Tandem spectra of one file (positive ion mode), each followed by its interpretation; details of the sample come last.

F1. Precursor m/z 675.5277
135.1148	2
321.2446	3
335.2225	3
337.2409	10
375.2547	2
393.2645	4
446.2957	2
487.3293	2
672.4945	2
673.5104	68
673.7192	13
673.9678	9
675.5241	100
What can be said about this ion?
Ion formula probably C39H72NaO7+. Eluted at 10.0 min.

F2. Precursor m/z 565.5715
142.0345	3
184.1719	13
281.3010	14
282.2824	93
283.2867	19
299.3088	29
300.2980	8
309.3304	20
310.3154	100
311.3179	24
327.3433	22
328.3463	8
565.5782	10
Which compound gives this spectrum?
The ion is C36H73N2O2+. Eluted at 10.0 min.

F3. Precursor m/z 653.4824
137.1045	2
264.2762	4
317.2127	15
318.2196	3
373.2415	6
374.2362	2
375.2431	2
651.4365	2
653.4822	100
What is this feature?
Ion formula probably C39H66NaO6+. Eluted at 10.2 min.
Peak assignments: 653.4822: precursor; 373.2415: C23H33O4+

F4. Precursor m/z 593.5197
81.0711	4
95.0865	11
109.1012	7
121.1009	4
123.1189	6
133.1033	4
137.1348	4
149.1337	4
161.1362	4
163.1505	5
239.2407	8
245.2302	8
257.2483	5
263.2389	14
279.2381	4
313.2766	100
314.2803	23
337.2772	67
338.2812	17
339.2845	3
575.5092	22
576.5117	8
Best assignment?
Ion formula probably C37H69O5+. Eluted at 10.2 min.
Peak assignments: 575.5092: C37H67O4+ (loss of H2O); 337.2772: C21H37O3+; 313.2766: C19H37O3+; 263.2389: C18H31O+; 257.2483: C16H33O2+; 163.1505: C12H19+; 149.1337: C11H17+; 137.1348: C10H17+; 123.1189: C9H15+; 121.1009: C9H13+; 109.1012: C8H13+; 95.0865: C7H11+; 81.0711: C6H9+

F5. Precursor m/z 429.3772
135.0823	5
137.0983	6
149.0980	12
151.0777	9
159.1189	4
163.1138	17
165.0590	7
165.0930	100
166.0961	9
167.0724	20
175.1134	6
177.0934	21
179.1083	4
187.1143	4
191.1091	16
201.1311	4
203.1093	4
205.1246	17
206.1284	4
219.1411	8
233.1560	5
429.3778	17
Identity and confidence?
Likely formula C29H48O2 ([M+H]+, ion C29H49O2+). Eluted at 10.3 min.
Peak assignments: 429.3778: precursor; 233.1560: C15H21O2+ (loss of C14H28); 219.1411: C14H19O2+; 205.1246: C13H17O2+; 203.1093: C13H15O2+; 191.1091: C12H15O2+; 187.1143: C13H15O+; 177.0934: C11H13O2+; 175.1134: C12H15O+; 165.0930: C10H13O2+; 163.1138: C11H15O+; 151.0777: C9H11O2+; 149.0980: C10H13O+; 137.0983: C9H13O+; 135.0823: C9H11O+
Structure candidates for C29H48O2 [M+H]+, most likely first: C=C(C)CCCC(C)CCCC(C)CCCC1(C)CCc2c(C)c(O)c(C)c(C)c2O1 30%; C=C(C)C(CCC(C)CCCC(C)C)CCC1(C)CCc2c(C)c(O)c(C)c(C)c2O1 3%; none of these 67%

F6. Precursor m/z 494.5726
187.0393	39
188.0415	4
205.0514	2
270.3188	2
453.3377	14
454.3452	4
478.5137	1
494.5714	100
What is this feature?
Ion formula probably C34H72N+. A better scan would help confirm this. Eluted at 10.3 min.

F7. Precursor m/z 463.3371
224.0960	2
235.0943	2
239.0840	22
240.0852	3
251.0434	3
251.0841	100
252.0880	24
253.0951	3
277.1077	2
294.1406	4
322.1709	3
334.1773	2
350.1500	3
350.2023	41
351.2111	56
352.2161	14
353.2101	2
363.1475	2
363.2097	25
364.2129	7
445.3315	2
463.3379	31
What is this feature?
[M+H]+ of C30H42N2O2; a weak lead is 1,4-bis(octylamino)anthracene-9,10-dione, CCCCCCCCNc1ccc(NCCCCCCCC)c2c1C(=O)c1ccccc1C2=O or something close to it. Eluted at 10.5 min.
Peak assignments: 463.3379: precursor; 363.2097: C23H27N2O2+ (loss of C7H16); 351.2111: C22H27N2O2+ (loss of C8H16)
Structure candidates for C30H42N2O2 [M+H]+, most likely first: 1,4-bis(octylamino)anthracene-9,10-dione, CCCCCCCCNc1ccc(NCCCCCCCC)c2c1C(=O)c1ccccc1C2=O 26%; 1,4-bis(2-ethylhexylamino)anthracene-9,10-dione, CCCCC(CC)CNc1ccc(NCC(CC)CCCC)c2c1C(=O)c1ccccc1C2=O 26%; none of these 48%

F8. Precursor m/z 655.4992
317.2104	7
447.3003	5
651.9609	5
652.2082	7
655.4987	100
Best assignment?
Ion formula probably C39H68NaO6+. A better scan would help confirm this. Eluted at 10.5 min.

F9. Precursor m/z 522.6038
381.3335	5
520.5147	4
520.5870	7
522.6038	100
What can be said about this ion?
Ion formula probably C36H76N+. Eluted at 11.0 min.

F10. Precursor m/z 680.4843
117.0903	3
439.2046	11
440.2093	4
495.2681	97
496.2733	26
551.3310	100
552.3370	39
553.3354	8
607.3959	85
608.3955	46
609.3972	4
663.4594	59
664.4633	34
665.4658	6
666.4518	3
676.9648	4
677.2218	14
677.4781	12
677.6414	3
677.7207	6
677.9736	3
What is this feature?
[M+NH4]+ of C42H63O4P, probably Tris(2,4-di-tert-butylphenyl)phosphate, CC(C)(C)c1ccc(OP(=O)(Oc2ccc(C(C)(C)C)cc2C(C)(C)C)Oc2ccc(C(C)(C)C)cc2C(C)(C)C)c(C(C)(C)C)c1. Likely class: Organic phosphoric acids and derivatives. Eluted at 11.4 min.
Peak assignments: 663.4594: C42H64O4P+ (loss of NH3); 607.3959: C38H56O4P+ (loss of C4H11N); 551.3310: C34H48O4P+ (loss of C8H19N); 495.2681: C30H40O4P+ (loss of C12H27N); 439.2046: C26H32O4P+
Structure candidates for C42H63O4P [M+NH4]+, most likely first: Tris(2,4-di-tert-butylphenyl)phosphate, CC(C)(C)c1ccc(OP(=O)(Oc2ccc(C(C)(C)C)cc2C(C)(C)C)Oc2ccc(C(C)(C)C)cc2C(C)(C)C)c(C(C)(C)C)c1 80%; none of these 20%

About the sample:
Source given for the study: food metagenome
MS platform: maXis
Preparation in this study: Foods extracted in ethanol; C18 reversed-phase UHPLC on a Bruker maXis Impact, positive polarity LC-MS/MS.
Material: food
Dose: 1x dilution
Method: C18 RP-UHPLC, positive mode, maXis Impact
Extract: ethanol
Dataset: FOOD Project - Plate 1
Repository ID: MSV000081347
